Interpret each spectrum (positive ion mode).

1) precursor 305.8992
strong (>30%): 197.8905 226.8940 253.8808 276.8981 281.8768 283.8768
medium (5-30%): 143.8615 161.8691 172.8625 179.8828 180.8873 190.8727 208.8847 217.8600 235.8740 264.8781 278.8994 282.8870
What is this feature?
Reads as inorganic or metal-containing ion. Estimated probability 0.65. Retention time: 818 s.

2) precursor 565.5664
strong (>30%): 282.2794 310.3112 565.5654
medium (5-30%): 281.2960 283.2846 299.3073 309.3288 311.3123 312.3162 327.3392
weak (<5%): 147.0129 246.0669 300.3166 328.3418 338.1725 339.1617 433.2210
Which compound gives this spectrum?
Formula candidates: C36H73N2O2+ (64% of fragment height). Retention time: 739 s.

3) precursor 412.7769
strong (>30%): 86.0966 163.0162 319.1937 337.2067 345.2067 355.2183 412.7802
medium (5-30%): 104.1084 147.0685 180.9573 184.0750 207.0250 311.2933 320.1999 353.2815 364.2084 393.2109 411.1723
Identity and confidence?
Not annotated. Retention time: 637 s.

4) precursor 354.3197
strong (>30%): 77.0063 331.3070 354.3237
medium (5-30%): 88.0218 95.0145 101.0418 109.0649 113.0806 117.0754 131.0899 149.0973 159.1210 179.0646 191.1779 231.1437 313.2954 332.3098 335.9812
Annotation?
Not annotated. Retention time: 680 s.

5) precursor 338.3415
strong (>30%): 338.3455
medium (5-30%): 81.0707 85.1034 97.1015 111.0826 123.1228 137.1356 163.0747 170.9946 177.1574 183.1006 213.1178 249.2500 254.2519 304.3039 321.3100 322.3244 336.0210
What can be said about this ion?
Best ion formula, uncertain: C22H44NO+. Much of the strong signal is not assigned to this ion. Retention time: 662 s.

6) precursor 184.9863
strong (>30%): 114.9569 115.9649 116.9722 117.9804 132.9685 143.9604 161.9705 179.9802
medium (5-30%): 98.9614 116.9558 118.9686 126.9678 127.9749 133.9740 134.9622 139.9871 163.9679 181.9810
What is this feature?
Reads as inorganic or metal-containing ion. Estimated probability 0.80. Retention time: 800 s.

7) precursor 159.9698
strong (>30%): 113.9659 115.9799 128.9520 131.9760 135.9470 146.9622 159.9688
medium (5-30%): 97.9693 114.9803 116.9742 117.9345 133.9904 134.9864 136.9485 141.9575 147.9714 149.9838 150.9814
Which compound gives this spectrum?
Reads as inorganic or metal-containing ion. Estimated probability 0.80. Retention time: 815 s.

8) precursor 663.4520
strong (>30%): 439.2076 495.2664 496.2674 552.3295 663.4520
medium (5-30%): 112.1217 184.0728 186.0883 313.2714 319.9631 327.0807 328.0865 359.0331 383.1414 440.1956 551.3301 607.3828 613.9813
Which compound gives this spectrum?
Ion C42H64O4P+, likely [M+H]+ of C42H63O4P; structure open. Estimated probability 0.80. Retention time: 708 s.
Fragment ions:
- m/z 328.0865 C18H17O4P+•
- m/z 383.1414 C22H24O4P+
- m/z 439.2076 C26H32O4P+
- m/z 495.2664 C30H40O4P+ loss of C12H24
- m/z 551.3301 C34H48O4P+ loss of C8H16
- m/z 663.4520 C42H64O4P+ (precursor)
Possible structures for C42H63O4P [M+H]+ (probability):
- Tris(2,4-di-tert-butylphenyl)phosphate, CC(C)(C)c1ccc(OP(=O)(Oc2ccc(C(C)(C)C)cc2C(C)(C)C)Oc2ccc(C(C)(C)C)cc2C(C)(C)C)c(C(C)(C)C)c1 0.20
- none of these 0.80

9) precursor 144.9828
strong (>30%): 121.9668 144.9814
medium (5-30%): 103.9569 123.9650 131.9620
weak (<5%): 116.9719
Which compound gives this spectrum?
Reads as inorganic or metal-containing ion. Estimated probability 0.80. Retention time: 677 s.

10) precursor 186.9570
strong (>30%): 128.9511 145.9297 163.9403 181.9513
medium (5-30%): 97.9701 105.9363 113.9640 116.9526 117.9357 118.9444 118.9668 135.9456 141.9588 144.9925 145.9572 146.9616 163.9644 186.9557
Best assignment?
Reads as inorganic or metal-containing ion. Estimated probability 0.80. Retention time: 820 s.

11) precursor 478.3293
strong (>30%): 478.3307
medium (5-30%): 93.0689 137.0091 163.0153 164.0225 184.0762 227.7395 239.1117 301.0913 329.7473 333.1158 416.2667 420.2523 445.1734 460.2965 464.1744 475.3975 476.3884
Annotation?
Best ion formula, uncertain: C24H49NO6P+. A better scan would help confirm this. Retention time: 704 s.

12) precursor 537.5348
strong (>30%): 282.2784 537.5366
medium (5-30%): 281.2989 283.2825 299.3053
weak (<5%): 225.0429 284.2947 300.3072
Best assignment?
Best ion formula, uncertain: C34H69N2O2+. A better scan would help confirm this. Retention time: 742 s.

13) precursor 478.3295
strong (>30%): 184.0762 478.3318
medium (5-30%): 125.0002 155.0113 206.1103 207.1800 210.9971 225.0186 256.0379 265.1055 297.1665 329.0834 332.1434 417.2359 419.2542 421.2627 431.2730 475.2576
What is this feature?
Best ion formula, uncertain: C24H49NO6P+. Retention time: 738 s.

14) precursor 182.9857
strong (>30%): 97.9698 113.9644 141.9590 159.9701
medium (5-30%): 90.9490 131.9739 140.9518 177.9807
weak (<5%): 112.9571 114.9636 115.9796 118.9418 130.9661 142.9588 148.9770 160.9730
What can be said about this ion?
Reads as inorganic or metal-containing ion. Estimated probability 0.80. Retention time: 816 s.

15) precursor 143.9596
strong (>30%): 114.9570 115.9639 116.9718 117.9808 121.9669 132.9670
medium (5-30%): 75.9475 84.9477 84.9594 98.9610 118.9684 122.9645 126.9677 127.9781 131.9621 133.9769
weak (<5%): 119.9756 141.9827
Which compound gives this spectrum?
Reads as inorganic or metal-containing ion. Estimated probability 0.80. Retention time: 798 s.

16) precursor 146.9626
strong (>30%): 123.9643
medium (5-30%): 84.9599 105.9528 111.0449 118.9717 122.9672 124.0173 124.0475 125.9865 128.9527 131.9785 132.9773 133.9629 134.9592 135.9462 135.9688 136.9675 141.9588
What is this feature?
Reads as inorganic or metal-containing ion. Estimated probability 0.65. Retention time: 823 s.

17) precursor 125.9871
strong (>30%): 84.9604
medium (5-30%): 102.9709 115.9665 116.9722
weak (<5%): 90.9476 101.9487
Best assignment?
Reads as inorganic or metal-containing ion. Estimated probability 0.80. Retention time: 806 s.

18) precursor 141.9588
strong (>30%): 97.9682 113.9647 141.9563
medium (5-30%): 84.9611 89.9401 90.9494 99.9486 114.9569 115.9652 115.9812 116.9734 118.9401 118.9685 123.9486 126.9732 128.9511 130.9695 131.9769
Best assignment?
Reads as inorganic or metal-containing ion. Estimated probability 0.80. Retention time: 806 s.

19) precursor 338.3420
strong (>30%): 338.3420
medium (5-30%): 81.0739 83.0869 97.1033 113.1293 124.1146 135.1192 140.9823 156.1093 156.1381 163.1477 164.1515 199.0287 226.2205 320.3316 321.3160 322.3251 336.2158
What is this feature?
Ion formula C22H44NO+; adduct and structure open. Retention time: 714 s.

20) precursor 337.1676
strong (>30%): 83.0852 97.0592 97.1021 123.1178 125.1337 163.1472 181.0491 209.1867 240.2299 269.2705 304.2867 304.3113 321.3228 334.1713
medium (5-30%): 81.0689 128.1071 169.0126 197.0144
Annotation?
Best ion formula, uncertain: C18H26ClN2O2+. Much of the strong signal is not assigned to this ion. Retention time: 761 s.

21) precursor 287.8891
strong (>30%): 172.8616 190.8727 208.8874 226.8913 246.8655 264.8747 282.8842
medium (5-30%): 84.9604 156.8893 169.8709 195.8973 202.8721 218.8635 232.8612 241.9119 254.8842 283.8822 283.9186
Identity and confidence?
Reads as inorganic or metal-containing ion. Estimated probability 0.65. Retention time: 821 s.

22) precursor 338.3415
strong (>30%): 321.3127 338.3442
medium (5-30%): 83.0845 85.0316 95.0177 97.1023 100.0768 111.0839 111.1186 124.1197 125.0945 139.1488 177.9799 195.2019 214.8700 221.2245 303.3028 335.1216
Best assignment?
Best ion formula, uncertain: C22H44NO+. Retention time: 747 s.

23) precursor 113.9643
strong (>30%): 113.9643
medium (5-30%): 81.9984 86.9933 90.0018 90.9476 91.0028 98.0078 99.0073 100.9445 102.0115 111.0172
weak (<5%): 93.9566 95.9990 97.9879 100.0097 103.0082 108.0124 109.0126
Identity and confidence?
Likely iron adduct ion: FeC2H4NO+. A better scan would help confirm this. Estimated probability 0.95. Retention time: 803 s.

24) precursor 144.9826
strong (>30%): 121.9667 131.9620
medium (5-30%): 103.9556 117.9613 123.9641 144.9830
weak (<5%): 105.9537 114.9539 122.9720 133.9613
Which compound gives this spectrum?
Reads as inorganic or metal-containing ion. Estimated probability 0.80. Retention time: 753 s.

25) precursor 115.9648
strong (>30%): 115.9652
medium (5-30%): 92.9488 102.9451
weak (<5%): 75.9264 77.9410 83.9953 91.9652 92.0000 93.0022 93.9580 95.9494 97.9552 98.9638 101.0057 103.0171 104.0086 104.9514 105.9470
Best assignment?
Reads as inorganic or metal-containing ion. Estimated probability 0.80. Retention time: 799 s.

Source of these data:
Mass spectrometer: maXis 4G
Sample metadata: run type: blank
Title: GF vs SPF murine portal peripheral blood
